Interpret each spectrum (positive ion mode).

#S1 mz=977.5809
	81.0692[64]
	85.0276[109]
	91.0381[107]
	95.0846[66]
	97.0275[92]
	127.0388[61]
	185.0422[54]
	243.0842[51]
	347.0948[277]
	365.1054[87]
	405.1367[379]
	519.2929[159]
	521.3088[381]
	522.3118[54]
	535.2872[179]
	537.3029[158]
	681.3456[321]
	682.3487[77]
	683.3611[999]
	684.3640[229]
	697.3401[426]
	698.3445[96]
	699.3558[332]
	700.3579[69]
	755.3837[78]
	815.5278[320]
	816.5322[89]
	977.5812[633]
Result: Fragments with one fitting formula: 127.0388 C6H7O3+. No formula scored well. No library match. Elutes at 467 s.

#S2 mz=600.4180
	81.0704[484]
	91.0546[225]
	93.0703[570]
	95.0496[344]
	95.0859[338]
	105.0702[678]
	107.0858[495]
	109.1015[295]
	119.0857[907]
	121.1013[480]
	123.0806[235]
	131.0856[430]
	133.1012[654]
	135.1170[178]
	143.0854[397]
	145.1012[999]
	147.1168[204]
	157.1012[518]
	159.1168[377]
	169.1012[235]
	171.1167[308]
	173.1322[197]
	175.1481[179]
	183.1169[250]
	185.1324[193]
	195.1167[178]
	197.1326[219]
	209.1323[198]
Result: Fragments with one fitting formula: 173.1322 C13H17+, 171.1167 C13H15+, 169.1012 C13H13+, 159.1168 C12H15+, 157.1012 C12H13+, 147.1168 C11H15+, 145.1012 C11H13+, 143.0854 C11H11+, 131.0856 C10H11+, 123.0806 C8H11O+, 119.0857 C9H11+, 109.1015 C8H13+, 107.0858 C8H11+, 105.0702 C8H9+, 95.0859 C7H11+, 95.0496 C6H7O+, 93.0703 C7H9+, 91.0546 C7H7+, 81.0704 C6H9+. Often a marker: 91.0546 (benzyl or tropylium); isomers are possible. No formula scored well. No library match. Elutes at 464 s.

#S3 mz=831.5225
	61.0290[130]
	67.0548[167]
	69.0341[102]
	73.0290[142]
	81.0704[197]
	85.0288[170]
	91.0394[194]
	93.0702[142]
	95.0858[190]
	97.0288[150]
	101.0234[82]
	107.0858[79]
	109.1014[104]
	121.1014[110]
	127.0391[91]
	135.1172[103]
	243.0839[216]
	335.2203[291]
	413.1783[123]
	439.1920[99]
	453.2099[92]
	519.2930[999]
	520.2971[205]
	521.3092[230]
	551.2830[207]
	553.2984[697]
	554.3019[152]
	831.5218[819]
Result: Fragments with one fitting formula: 127.0391 C6H7O3+, 109.1014 C8H13+, 107.0858 C8H11+, 101.0234 C4H5O3+, 97.0288 C5H5O2+, 95.0858 C7H11+, 93.0702 C7H9+, 91.0394 C3H7O3+, 85.0288 C4H5O2+, 81.0704 C6H9+, 73.0290 C3H5O2+, 67.0548 C5H7+. No formula scored well. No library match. Elutes at 467 s.

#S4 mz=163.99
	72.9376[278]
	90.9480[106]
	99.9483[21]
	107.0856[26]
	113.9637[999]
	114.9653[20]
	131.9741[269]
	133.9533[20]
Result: Likely inorganic or metal-containing ion. Elutes at 467 s.

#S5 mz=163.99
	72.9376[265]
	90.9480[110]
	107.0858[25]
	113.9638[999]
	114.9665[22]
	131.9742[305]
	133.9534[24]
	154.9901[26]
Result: Likely inorganic or metal-containing ion. Elutes at 464 s.

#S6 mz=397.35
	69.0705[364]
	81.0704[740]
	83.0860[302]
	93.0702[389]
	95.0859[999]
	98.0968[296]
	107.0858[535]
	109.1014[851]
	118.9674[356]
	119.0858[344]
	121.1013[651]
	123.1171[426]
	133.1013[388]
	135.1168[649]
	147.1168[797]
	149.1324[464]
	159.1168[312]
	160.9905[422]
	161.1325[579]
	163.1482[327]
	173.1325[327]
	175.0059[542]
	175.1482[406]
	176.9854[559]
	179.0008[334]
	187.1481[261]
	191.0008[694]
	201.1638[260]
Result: Fragments with one fitting formula: 173.1325 C13H17+, 163.1482 C12H19+, 161.1325 C12H17+, 159.1168 C12H15+, 149.1324 C11H17+, 147.1168 C11H15+, 123.1171 C9H15+, 119.0858 C9H11+, 109.1014 C8H13+, 107.0858 C8H11+, 98.0968 C6H12N+, 95.0859 C7H11+, 93.0702 C7H9+, 83.0860 C6H11+, 81.0704 C6H9+. No formula scored well. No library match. Elutes at 465 s.

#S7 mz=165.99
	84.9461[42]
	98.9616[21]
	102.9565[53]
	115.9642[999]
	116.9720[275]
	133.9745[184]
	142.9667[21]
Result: Likely inorganic or metal-containing ion. Elutes at 463 s.

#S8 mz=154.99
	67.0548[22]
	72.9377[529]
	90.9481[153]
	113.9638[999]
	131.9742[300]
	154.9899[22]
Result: Likely inorganic or metal-containing ion. Elutes at 465 s.

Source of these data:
Organism: Euphorbiaceae
MS platform: Q-Exactive Plus
Preparation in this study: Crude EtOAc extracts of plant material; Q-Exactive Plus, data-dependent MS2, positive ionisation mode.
Material: plant crude extract
Setting: New Caledonia
Method: Q-Exactive Plus, ddMS2, positive mode
Extract: ethyl acetate
Study: New Caledonian Euphorbiaceae part1
Accession: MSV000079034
